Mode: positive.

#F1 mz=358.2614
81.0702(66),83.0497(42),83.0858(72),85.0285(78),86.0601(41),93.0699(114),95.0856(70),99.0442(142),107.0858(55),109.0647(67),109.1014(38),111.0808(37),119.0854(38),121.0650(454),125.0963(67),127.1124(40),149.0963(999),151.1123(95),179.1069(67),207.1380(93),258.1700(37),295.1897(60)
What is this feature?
Ranked ion formulas (unconfirmed): C18H37N3O2P+ (96% of fragment height). Fragments with one fitting formula: 151.1123 C10H15O+, 149.0963 C10H13O+, 125.0963 C8H13O+, 121.0650 C8H9O+, 109.0647 C7H9O+, 107.0858 C8H11+, 99.0442 C5H7O2+, 95.0856 C7H11+, 93.0699 C7H9+, 85.0285 C4H5O2+, 83.0858 C6H11+, 81.0702 C6H9+. Eluted at 315 s.

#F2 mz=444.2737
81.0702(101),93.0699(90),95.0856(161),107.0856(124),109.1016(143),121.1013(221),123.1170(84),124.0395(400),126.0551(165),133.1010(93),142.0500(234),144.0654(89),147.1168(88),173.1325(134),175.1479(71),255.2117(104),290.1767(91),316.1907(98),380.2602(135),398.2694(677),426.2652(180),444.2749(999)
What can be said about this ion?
Tentatively CC(C)C1=CC23CCC4C(C)(C(=O)O)CCCC4(C)C2CC1C1C(=O)N(CCO)C(=O)C13 (C26H37NO5, [M+H]+). Confidence 0.50. Eluted at 315 s.
Candidates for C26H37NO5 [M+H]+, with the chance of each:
  CC(C)C1=CC23CCC4C(C)(C(=O)O)CCCC4(C)C2CC1C1C(=O)N(CCO)C(=O)C13 0.50
  something else 0.50
Peak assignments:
  444.2749: precursor
  426.2652: C26H36NO4+ loss of H2O
  398.2694: C25H36NO3+ loss of CH2O2
  380.2602: C25H34NO2+ loss of CH2O2 + H2O
  316.1907: C19H26NO3+
  255.2117: C19H27+
  175.1479: C13H19+
  173.1325: C13H17+
  147.1168: C11H15+
  144.0654: C6H10NO3+
  142.0500: C6H8NO3+
  133.1010: C10H13+
  126.0551: C6H8NO2+
  124.0395: C6H6NO2+
  123.1170: C9H15+
  121.1013: C9H13+
  109.1016: C8H13+
  107.0856: C8H11+
  95.0856: C7H11+
  93.0699: C7H9+
  81.0702: C6H9+

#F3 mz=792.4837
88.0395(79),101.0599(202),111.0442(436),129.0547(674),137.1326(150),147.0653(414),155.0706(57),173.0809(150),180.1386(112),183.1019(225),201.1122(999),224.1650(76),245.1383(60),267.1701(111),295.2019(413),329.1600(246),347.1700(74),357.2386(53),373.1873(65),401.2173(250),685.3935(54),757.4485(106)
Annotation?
Mass differences fit H2O + NH3 to 757.4485. Fragments with one fitting formula: 155.0706 C8H11O3+, 147.0653 C6H11O4+, 137.1326 C10H17+, 129.0547 C6H9O3+, 111.0442 C6H7O2+, 101.0599 C5H9O2+, 88.0395 C3H6NO2+. Eluted at 316 s.

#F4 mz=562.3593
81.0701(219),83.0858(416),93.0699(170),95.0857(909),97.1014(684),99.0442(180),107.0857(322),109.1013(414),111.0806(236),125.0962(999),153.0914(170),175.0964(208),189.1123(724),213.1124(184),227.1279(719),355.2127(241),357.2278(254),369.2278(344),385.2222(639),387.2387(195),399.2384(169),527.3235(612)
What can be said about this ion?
Tentative composition C28H52NO10+. Eluted at 316 s.
Peak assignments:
  527.3235: C28H47O9+ loss of H2O + NH3
  399.2384: C21H35O7+
  387.2387: C20H35O7+
  385.2222: C20H33O7+
  369.2278: C20H33O6+
  357.2278: C19H33O6+
  355.2127: C19H31O6+
  227.1279: C12H19O4+
  213.1124: C11H17O4+
  189.1123: C9H17O4+
  175.0964: C8H15O4+
  153.0914: C9H13O2+
  125.0962: C8H13O+
  111.0806: C7H11O+
  109.1013: C8H13+
  107.0857: C8H11+
  99.0442: C5H7O2+
  97.1014: C7H13+
  95.0857: C7H11+
  93.0699: C7H9+
  83.0858: C6H11+
  81.0701: C6H9+

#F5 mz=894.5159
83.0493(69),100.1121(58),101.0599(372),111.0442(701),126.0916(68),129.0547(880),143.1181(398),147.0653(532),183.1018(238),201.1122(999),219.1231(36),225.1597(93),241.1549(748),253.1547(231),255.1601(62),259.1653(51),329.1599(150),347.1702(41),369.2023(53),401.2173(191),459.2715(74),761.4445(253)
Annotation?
Fragments with one fitting formula: 147.0653 C6H11O4+, 143.1181 C7H15N2O+, 129.0547 C6H9O3+, 126.0916 C7H12NO+, 111.0442 C6H7O2+, 101.0599 C5H9O2+, 100.1121 C6H14N+, 83.0493 C5H7O+. Eluted at 318 s.

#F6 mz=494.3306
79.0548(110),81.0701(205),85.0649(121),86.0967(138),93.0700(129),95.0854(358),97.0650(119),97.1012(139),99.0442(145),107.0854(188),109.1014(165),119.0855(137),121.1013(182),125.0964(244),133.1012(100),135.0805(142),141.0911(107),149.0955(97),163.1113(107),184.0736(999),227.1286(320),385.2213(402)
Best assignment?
Ranked ion formulas (unconfirmed): C28H48NO4S+ (89% of fragment height). Assuming C28H48NO4S+: fragment formulas: 227.1286 C12H19O4+, 163.1113 C11H15O+, 149.0955 C10H13O+, 141.0911 C8H13O2+, 135.0805 C9H11O+, 133.1012 C10H13+, 125.0964 C8H13O+, 121.1013 C9H13+, 119.0855 C9H11+, 109.1014 C8H13+, 107.0854 C8H11+, 99.0442 C5H7O2+, 97.1012 C7H13+, 97.0650 C6H9O+, 95.0854 C7H11+, 93.0700 C7H9+, 86.0967 C5H12N+, 85.0649 C5H9O+, 81.0701 C6H9+, 79.0548 C6H7+. Eluted at 318 s.

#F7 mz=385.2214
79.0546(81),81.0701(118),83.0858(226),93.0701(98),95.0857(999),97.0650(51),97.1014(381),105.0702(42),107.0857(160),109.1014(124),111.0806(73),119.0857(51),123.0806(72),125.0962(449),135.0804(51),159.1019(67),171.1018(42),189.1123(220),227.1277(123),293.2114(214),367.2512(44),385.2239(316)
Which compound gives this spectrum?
Tentative composition C18H34NaO7+. Another ion of the same compound would help confirm this. Confidence 0.61. Eluted at 319 s.
Peak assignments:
  385.2239: precursor
  293.2114: C18H29O3+ loss of H5NaO4
  227.1277: C12H19O4+
  189.1123: C9H17O4+
  171.1018: C9H15O3+
  159.1019: C8H15O3+
  135.0804: C9H11O+
  125.0962: C8H13O+
  123.0806: C8H11O+
  119.0857: C9H11+
  111.0806: C7H11O+
  109.1014: C8H13+
  107.0857: C8H11+
  105.0702: C8H9+
  97.1014: C7H13+
  97.0650: C6H9O+
  95.0857: C7H11+
  93.0701: C7H9+
  83.0858: C6H11+
  81.0701: C6H9+
  79.0546: C6H7+

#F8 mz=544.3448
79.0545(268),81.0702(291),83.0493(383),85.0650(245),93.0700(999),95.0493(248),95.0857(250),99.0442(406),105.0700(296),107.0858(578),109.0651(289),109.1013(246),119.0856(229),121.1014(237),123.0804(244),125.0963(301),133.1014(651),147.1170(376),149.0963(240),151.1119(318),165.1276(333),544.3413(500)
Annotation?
Ranked ion formulas (unconfirmed): C35H46NO4+ (100% of fragment height). Fragments with one fitting formula: 165.1276 C11H17O+, 151.1119 C10H15O+, 149.0963 C10H13O+, 147.1170 C11H15+, 133.1014 C10H13+, 125.0963 C8H13O+, 123.0804 C8H11O+, 121.1014 C9H13+, 119.0856 C9H11+, 109.1013 C8H13+, 109.0651 C7H9O+, 107.0858 C8H11+, 105.0700 C8H9+, 99.0442 C5H7O2+, 95.0857 C7H11+, 95.0493 C6H7O+, 93.0700 C7H9+, 85.0650 C5H9O+, 83.0493 C5H7O+, 81.0702 C6H9+, 79.0545 C6H7+. Eluted at 319 s.

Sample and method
Species named by the depositors: Homo sapiens
MS platform: Q Exactive
Study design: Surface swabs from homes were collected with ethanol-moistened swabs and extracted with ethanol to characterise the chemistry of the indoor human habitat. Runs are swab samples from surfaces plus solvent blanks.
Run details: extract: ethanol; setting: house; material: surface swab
Title: Homechem LCMS data
Repository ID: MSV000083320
